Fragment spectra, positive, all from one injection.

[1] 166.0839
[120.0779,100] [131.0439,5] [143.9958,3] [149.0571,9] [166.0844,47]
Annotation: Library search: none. Formula candidates: C7H13NNaO2+ 0.12. Precursor loses CH2O2 to 120.0779. Retention time: 38 s.

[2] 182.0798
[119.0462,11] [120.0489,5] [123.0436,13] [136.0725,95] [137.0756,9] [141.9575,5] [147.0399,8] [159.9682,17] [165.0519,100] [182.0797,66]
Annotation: The ion is C9H12NO3+. A better scan would help confirm this. Retention time: 22 s.

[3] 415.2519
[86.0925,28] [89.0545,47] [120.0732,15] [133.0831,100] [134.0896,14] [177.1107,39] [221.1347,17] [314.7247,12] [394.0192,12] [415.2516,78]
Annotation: The ion is C18H39O10+. A better scan would help confirm this. Some main peaks are unassigned, so the spectrum may be mixed. Retention time: 148 s.

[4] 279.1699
[120.0785,100] [C8H10N+] [121.0816,32] [150.0590,11] [183.0515,13] [233.1659,25] [C14H21N2O+ (loss of CH2O2)] [241.0667,11] [250.0625,12] [254.9478,10] [258.0528,12] [279.1691,77] [precursor]
Annotation: Ion C15H23N2O3+, likely [M+H]+ of C15H22N2O3; structure open. Likely class: Carboxylic acids and derivatives. Retention time: 146 s.

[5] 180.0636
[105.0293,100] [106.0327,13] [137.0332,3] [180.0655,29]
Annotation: Best ion formula, uncertain: C9H10NO3+. A better scan would help confirm this. Some main peaks are unassigned, so the spectrum may be mixed. Retention time: 122 s.

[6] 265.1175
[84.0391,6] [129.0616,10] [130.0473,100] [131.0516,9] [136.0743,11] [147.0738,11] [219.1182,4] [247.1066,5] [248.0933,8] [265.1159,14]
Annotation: C13H16N2O4, seen as [M+H]+; assigned to Phenylacetylglutamine, NC(=O)CCC(NC(=O)Cc1ccccc1)C(=O)O. Some main peaks are unassigned, so the spectrum may be mixed. Retention time: 131 s.

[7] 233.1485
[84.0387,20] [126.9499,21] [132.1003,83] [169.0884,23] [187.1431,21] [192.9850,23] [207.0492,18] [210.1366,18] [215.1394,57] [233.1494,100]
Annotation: Best ion formula, uncertain: C10H21N2O4+. Retention time: 46 s.

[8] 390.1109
[113.0313,55] [116.0668,18] [140.0715,40] [C7H10NO2+] [157.0285,17] [184.0397,80] [185.0420,27] [207.0751,100] [C10H11N2O3+] [284.1941,15] [356.1237,48] [C18H18N3O5+ (loss of H2S)] [388.2032,16]
Annotation: Likely cefprozil, CC=CC1=C(C(=O)O)N2C(=O)C(NC(=O)C(N)c3ccc(O)cc3)C2SC1 or a close isomer (C18H19N3O5S, [M+H]+). Retention time: 140 s.
Possible structures for C18H19N3O5S [M+H]+ (probability): 0.81 cefprozil, CC=CC1=C(C(=O)O)N2C(=O)C(NC(=O)C(N)c3ccc(O)cc3)C2SC1; 0.08 CCC1OC(=O)C2=C1CSC(C1NC(=O)C(c3ccc(O)cc3)NC1=O)N2; 0.11 none of these

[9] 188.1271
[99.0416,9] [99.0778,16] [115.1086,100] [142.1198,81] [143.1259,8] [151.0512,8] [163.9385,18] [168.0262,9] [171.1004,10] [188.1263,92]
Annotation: Best ion formula, uncertain: C9H18NO3+. A better scan would help confirm this. Retention time: 128 s.

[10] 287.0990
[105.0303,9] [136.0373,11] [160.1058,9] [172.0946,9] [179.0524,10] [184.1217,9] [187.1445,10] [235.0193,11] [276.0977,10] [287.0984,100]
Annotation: Best ion formula, uncertain: C13H16N2NaO4+. A better scan would help confirm this. Retention time: 132 s.

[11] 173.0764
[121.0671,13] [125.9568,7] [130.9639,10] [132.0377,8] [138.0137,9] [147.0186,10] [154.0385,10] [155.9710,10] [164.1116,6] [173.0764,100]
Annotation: Best ion formula, uncertain: C6H14NaO4+. This ion alone may not settle the call. Retention time: 30 s.

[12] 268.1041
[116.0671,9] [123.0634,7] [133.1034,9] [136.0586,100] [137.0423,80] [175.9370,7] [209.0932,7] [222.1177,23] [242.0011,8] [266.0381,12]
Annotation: Tentatively Adenosine, Nc1ncnc2c1ncn2C1OC(CO)C(O)C1O or a related isomer (C10H13N5O4, [M+H]+). Likely class: Purine nucleosides. Retention time: 24 s.
Possible structures for C10H13N5O4 [M+H]+ (probability): 0.23 Adenosine, Nc1ncnc2c1ncn2C1OC(CO)C(O)C1O; 0.77 none of these

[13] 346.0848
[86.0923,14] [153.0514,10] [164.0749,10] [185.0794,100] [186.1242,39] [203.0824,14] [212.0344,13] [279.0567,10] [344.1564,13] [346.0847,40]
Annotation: The ion is C16H16N3O4S+. A better scan would help confirm this. Retention time: 134 s.

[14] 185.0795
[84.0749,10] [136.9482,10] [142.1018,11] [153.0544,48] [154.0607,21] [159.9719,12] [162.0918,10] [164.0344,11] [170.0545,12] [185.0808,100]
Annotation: Ion C9H13O4+, likely [M+H]+ of C9H12O4; structure open. Retention time: 135 s.

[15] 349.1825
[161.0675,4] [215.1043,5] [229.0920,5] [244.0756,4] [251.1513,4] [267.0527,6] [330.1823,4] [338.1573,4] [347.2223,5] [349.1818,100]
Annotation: Best ion formula, uncertain: C14H30NaO8+. This ion alone may not settle the call. Retention time: 140 s.

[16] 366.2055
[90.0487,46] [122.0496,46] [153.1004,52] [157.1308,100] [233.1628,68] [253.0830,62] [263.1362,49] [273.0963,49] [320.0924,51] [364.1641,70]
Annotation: Best ion formula, uncertain: C18H28N3O5+. A better scan would help confirm this. Retention time: 141 s.

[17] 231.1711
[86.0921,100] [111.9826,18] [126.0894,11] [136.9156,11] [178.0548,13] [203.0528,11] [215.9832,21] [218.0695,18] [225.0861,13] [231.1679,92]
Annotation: Best ion formula, uncertain: C11H23N2O3+. A better scan would help confirm this. Some main peaks are unassigned, so the spectrum may be mixed. Retention time: 70 s.

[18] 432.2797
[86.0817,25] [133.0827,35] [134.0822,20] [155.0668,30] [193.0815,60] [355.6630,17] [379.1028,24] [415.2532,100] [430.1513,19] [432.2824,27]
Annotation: Best ion formula, uncertain: C18H42NO10+. A better scan would help confirm this. Some main peaks are unassigned, so the spectrum may be mixed. Retention time: 149 s.

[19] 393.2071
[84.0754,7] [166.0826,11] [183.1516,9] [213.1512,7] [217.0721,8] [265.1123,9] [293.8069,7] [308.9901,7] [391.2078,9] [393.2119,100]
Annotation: Best ion formula, uncertain: C16H34NaO9+. This ion alone may not settle the call. Retention time: 145 s.

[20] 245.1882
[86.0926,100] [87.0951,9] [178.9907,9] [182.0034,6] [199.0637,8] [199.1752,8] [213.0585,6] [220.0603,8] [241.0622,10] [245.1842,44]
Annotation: The ion is C12H25N2O3+. A better scan would help confirm this. Some main peaks are unassigned, so the spectrum may be mixed. Retention time: 139 s.

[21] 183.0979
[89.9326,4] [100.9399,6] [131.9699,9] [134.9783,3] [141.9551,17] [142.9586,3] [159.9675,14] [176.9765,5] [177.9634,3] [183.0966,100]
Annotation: Likely inorganic or metal-containing ion. A better scan would help confirm this. Retention time: 87 s.

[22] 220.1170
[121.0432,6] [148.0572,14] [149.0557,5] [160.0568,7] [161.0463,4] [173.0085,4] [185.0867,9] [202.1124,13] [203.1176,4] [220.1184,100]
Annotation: The ion is C10H14N5O+. A better scan would help confirm this. Retention time: 20 s.

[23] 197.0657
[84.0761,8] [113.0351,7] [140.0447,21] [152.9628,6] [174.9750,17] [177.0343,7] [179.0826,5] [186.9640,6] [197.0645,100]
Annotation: Best ion formula, uncertain: C7H9N4O3+. A better scan would help confirm this. Retention time: 86 s.

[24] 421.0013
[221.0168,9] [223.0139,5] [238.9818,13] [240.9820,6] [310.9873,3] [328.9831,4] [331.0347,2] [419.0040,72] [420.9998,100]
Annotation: Best ion formula, uncertain: C12H19Cl3NaO8+. The selected precursor is its M+2 isotope peak. Retention time: 143 s.

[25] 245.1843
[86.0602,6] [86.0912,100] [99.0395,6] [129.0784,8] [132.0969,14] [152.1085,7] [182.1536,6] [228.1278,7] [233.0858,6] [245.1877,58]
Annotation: The ion is C12H25N2O3+. A better scan would help confirm this. Some main peaks are unassigned, so the spectrum may be mixed. Retention time: 137 s.

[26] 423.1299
[123.0408,12] [139.0379,18] [C7H7O3+] [140.0330,7] [151.0331,13] [165.0539,12] [C9H9O3+] [280.0638,6] [291.0844,100] [C15H15O6+] [292.0929,24] [308.1030,7] [396.1950,6]
Annotation: Tentatively Oc1ccc(C2Oc3cc(OC4OCC(O)C(O)C4O)cc(O)c3CC2O)cc1O or a related isomer (C20H22O10, [M+H]+). Likely class: Flavonoids. Retention time: 126 s.
Possible structures for C20H22O10 [M+H]+ (probability): 0.23 Oc1ccc(C2Oc3cc(OC4OCC(O)C(O)C4O)cc(O)c3CC2O)cc1O; 0.05 OCC1OC(Oc2cc(O)c3c(c2)OC(c2ccc(O)c(O)c2)C(O)C3)C(O)C1O; 0.04 Oc1cc(OC2OCC(O)C(O)C2O)c2c(c1)OC(c1ccc(O)c(O)c1)C(O)C2; 0.03 Oc1cc(O)c2c(c1)OC(c1ccc(O)c(O)c1)C(OC1OCC(O)C(O)C1O)C2; 0.65 none of these

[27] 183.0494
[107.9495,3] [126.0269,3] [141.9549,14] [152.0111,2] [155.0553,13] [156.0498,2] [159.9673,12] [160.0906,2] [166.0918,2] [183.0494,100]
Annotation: Best ion formula, uncertain: C6H7N4O3+. A better scan would help confirm this. Retention time: 30 s.

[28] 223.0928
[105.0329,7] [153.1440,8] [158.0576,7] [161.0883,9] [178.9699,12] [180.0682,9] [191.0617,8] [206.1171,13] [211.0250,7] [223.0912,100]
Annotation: Best ion formula, uncertain: C10H16NaO4+. A better scan would help confirm this. Retention time: 124 s.

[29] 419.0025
[85.0232,4] [132.0991,5] [163.0100,4] [203.0046,5] [221.0167,9] [C6H11ClNaO5+] [227.9935,5] [238.9847,14] [240.9805,14] [317.9968,4] [419.0040,100] [precursor]
Annotation: Tentatively Sucralose, OCC1OC(OC2(CCl)OC(CCl)C(O)C2O)C(O)C(O)C1Cl or a related isomer (C12H19Cl3O8, [M+Na]+). Likely class: Organooxygen compounds. Retention time: 142 s.
Possible structures for C12H19Cl3O8 [M+Na]+ (probability): 0.56 Sucralose, OCC1OC(OC2(CCl)OC(CCl)C(O)C2O)C(O)C(O)C1Cl; 0.05 OC1C(CCl)OC(OC2(CCl)OC(CCl)C(O)C2O)C(O)C1O; 0.05 OCC1(OC2OC(CCl)C(Cl)C(O)C2O)OC(CCl)C(O)C1O; 0.05 OCC1OC(OC2(CCl)OC(CO)C(Cl)C2O)C(O)C(O)C1Cl; 0.04 OCC1OC(CCl)(OC2OC(CCl)C(Cl)C(O)C2O)C(O)C1O; 0.25 none of these

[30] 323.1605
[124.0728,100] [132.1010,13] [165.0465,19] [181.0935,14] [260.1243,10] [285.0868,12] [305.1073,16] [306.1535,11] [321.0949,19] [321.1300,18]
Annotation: Best ion formula, uncertain: C16H23N2O5+. The call may need more than this one scan. Some main peaks are unassigned, so the spectrum may be mixed. Retention time: 148 s.

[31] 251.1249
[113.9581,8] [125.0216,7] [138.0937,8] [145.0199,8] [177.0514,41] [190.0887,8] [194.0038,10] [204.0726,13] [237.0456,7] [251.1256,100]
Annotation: Best ion formula, uncertain: C12H20NaO4+. This ion alone may not settle the call. Retention time: 144 s.

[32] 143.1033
[84.9555,13] [85.0586,13] [91.0524,7] [97.1016,16] [107.0808,40] [121.9868,8] [123.0272,9] [125.0921,92] [C6H14NaO+ (loss of H2O)] [130.9707,8] [143.1029,100] [precursor]
Annotation: Best ion formula, uncertain: C6H16NaO2+. This ion alone may not settle the call. Retention time: 89 s.

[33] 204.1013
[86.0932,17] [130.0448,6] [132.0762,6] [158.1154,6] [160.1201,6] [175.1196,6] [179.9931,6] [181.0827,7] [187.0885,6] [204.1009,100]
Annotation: Best ion formula, uncertain: C12H14NO2+. A better scan would help confirm this. Retention time: 30 s.

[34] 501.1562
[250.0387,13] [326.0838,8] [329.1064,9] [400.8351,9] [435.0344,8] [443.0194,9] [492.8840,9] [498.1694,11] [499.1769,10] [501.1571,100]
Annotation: Best ion formula, uncertain: C20H30NaO13+. A better scan would help confirm this. Retention time: 136 s.

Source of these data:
Organism or sample type: Homo sapiens
Acquired on: maXis
Study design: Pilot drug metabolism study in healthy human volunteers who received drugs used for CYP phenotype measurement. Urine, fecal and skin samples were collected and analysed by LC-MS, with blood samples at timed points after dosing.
Clinical group: healthy
Material: feces
Project: DrugMetabolism
Tags: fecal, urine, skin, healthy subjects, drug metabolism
